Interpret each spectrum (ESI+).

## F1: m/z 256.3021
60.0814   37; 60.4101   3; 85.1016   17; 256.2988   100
Best ion formula, uncertain: C17H38N+. This scan alone may not settle the call. Confidence 0.79. RT 13.6 min.
Fragment ions: 256.2988 C17H38N+ precursor | 85.1016 C6H13+ | 60.0814 C3H10N+

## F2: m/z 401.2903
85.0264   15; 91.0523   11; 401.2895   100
Ion C20H42NaO6+, likely [M+Na]+ of C20H42O6; structure open. Another ion of the same compound would help confirm this. Confidence 0.88. RT 12.8 min.
Fragment ions: 401.2895 C20H42NaO6+ precursor | 85.0264 C2H6NaO2+

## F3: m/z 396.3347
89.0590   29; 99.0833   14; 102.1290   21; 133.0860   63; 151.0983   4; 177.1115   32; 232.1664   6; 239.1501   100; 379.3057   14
Ion C20H46NO6+, likely [M+NH4]+ of C20H42O6; structure open. Class: Organooxygen compounds. Confidence 0.97. RT 12.7 min.
Fragment ions: 379.3057 C20H43O6+ (loss of NH3) | 177.1115 C8H17O4+ | 133.0860 C6H13O3+ | 89.0590 C4H9O2+
Chance of each structure for C20H42O6 [M+NH4]+: 2-[2-[2-[2-(2-decoxyethoxy)ethoxy]ethoxy]ethoxy]ethanol, CCCCCCCCCCOCCOCCOCCOCCOCCO: 0.55 | CCCCC(C)CCCCOCCOCCOCCOCCOCCO: 0.06 | CCCCCC(CCC)COCCOCCOCCOCCOCCO: 0.04 | other: 0.35

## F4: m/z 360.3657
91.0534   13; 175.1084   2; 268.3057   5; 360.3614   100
[M]+ of C25H46N; a weak lead is Cetalkonium, CCCCCCCCCCCCCCCC[N+](C)(C)Cc1ccccc1 or something close to it. Confidence 0.58. RT 11.5 min.
Fragment ions: 360.3614 C25H46N+ precursor | 91.0534 C7H7+
Chance of each structure for C25H46N [M]+: Cetalkonium, CCCCCCCCCCCCCCCC[N+](C)(C)Cc1ccccc1: 0.58 | benzyl-dimethyl-(2-methylpentadecyl)azanium, CCCCCCCCCCCCCC(C)C[N+](C)(C)Cc1ccccc1: 0.03 | benzyl-(2-ethyltetradecyl)-dimethylazanium, CCCCCCCCCCCCC(CC)C[N+](C)(C)Cc1ccccc1: 0.03 | other: 0.36

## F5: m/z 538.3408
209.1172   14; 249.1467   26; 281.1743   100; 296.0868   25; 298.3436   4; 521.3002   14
Ion C29H48NO8+, likely [M+NH4]+ of C29H44O8; structure open. This scan alone may not settle the call. Confidence 0.79. RT 11.3 min.
Fragment ions: 281.1743 C16H25O4+ | 209.1172 C12H17O3+
Chance of each structure for C29H44O8 [M+NH4]+: COCC(C)OCC(O)COc1ccc(C(C)(C)c2ccc(OCC(O)COC(C)COC)cc2)cc1 (in silico): 0.15 | other: 0.85

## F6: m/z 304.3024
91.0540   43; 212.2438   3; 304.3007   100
Ion C21H38N+, likely [M]+ of C21H38N; structure open. This scan alone may not settle the call. Confidence 0.84. RT 13.5 min.
Fragment ions: 304.3007 C21H38N+ precursor | 91.0540 C7H7+
Chance of each structure for C21H38N [M]+: Benzododecinium, CCCCCCCCCCCC[N+](C)(C)Cc1ccccc1: 0.30 | benzyl-dodecan-2-yl-dimethylazanium, CCCCCCCCCCC(C)[N+](C)(C)Cc1ccccc1: 0.05 | other: 0.65

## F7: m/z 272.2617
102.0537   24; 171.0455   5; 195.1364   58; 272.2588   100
Best ion formula, uncertain: C16H34NO2+. RT 11.5 min.

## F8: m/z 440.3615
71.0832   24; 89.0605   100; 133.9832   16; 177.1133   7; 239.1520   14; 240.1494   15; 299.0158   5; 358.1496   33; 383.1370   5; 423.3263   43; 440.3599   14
Best ion formula, uncertain: C22H50NO7+. RT 13.5 min.

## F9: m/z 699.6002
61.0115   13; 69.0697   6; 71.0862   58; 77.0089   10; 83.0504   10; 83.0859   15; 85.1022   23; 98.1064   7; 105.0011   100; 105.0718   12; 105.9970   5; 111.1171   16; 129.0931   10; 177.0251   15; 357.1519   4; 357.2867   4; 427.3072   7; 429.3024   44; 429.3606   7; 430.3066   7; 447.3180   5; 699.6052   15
By mass alone: 111.1171 C8H15+, 83.0859 C6H11+, 71.0862 C5H11+, 69.0697 C5H9+. Formula: undetermined. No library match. RT 11.3 min.

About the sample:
Acquired on: 6560 Q-TOF LC/MS
Study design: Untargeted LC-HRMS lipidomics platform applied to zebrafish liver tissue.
Run type: pooled QC
Study: Lipidomics of zebrafish liver tissues
Keywords: lipidomics
